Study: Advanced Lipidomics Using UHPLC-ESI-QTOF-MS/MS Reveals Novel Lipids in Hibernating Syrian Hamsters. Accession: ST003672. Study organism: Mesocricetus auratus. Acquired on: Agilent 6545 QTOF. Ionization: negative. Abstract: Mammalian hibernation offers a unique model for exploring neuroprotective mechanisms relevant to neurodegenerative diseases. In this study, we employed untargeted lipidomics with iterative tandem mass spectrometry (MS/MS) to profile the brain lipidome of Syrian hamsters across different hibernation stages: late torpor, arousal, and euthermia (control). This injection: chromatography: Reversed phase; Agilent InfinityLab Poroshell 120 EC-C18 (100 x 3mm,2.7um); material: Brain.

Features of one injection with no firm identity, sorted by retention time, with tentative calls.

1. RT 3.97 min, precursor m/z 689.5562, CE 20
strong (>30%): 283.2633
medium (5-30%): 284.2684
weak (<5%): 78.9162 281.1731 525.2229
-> Formula candidates: C39H77O9- (score 0.58, explains 60%); C38H78N2O6P- (score 0.09, explains 64%).

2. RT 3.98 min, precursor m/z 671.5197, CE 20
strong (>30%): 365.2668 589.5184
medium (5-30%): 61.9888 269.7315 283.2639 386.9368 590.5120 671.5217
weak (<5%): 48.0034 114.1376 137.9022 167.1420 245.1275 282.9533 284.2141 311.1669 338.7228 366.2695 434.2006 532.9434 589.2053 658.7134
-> Formula candidates: C37H71N2O8- (score 0.10, explains 62%).

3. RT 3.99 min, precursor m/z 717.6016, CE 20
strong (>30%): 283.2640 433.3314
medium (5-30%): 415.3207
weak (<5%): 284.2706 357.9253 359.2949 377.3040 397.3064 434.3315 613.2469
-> Formula candidates: C40H81N2O8- (score 0.16, explains 69%).

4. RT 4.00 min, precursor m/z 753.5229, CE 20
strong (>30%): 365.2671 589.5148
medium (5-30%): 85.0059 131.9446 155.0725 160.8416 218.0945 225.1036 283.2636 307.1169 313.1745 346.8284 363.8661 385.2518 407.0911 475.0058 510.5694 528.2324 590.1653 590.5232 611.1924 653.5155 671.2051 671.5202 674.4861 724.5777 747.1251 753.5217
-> Formula candidates: C46H74O6P- (score 0.39, explains 62%).

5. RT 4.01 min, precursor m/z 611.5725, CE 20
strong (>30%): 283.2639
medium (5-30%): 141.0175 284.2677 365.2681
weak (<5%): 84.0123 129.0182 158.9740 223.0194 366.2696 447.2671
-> Formula candidates: C37H75N2O4- (score 0.37, explains 49%).

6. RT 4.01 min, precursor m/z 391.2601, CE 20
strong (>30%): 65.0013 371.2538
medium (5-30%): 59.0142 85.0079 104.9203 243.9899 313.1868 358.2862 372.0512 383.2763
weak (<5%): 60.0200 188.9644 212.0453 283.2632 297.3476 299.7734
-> Mass differences fit HF to 371.2538.

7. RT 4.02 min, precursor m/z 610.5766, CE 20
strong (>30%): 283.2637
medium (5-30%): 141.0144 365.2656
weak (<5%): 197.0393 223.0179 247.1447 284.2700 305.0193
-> Not annotated.

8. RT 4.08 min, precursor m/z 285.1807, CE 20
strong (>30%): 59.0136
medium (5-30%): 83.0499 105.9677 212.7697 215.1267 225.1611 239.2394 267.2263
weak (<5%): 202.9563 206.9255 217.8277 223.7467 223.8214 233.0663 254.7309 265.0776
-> Formula candidates: C14H25N2O4- (score 0.18, explains 42%). The spectrum may be mixed.

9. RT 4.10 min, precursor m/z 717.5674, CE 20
strong (>30%): 309.2805 [C20H37O2-]
medium (5-30%): 215.2404 223.0192 310.2814 311.2897 385.2140 407.2809 [C24H39O5-] 413.2996 471.0014 553.9899
weak (<5%): 66.0194 112.9427 255.2303 263.2027 283.2634 309.3553 309.7955 343.6525 408.2838 416.3064 447.5373 470.9546 488.4596 515.4181 524.2015 525.0478 618.9055 657.5361
-> Tentative composition C44H77O7-.

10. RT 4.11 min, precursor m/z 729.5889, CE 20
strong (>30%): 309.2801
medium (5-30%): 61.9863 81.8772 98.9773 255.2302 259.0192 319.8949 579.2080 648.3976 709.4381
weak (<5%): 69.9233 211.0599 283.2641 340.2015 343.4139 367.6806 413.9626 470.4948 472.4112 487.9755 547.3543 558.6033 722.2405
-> Formula candidates: C41H82N2O6P- (score 0.09, explains 52%).

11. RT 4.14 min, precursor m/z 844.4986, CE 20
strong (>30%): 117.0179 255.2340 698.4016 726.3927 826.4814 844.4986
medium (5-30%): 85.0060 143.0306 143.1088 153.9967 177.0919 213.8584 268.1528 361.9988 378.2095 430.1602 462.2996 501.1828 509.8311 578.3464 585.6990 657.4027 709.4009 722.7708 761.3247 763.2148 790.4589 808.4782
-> Mass differences fit H2O to 826.4814, 2 H2O to 808.4782, 3 H2O to 790.4589.

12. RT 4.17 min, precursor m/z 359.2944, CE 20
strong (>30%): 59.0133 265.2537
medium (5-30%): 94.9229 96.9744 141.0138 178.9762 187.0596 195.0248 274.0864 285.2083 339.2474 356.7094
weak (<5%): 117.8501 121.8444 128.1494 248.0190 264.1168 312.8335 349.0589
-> Formula candidates: C24H39O2- (score 0.22, explains 34%); C19H39N2O4- (score 0.11, explains 38%).

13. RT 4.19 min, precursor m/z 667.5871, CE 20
strong (>30%): 309.2791 [C20H37O2-]
medium (5-30%): 310.2850
weak (<5%): 59.0152 78.9562 141.0137 169.8132 183.0672 [C9H11O4-] 236.9926 241.2214 283.2633 297.2221 313.3839 359.8554 459.3970 527.3912 528.9727 589.9709 593.4052 594.3939 649.4885 649.6102
-> Tentative composition C41H79O6-. Confidence 0.81.

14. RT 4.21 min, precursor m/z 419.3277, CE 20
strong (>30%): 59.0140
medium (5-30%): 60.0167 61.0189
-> Formula candidates: C25H43N2O3- (score 0.19, explains 42%).

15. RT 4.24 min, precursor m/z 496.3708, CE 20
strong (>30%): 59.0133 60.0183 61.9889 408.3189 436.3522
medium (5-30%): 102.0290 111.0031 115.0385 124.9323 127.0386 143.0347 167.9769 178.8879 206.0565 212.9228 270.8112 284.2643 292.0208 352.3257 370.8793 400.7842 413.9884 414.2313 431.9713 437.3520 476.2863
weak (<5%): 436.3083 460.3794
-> Mass differences fit C2H4O2 to 436.3522.
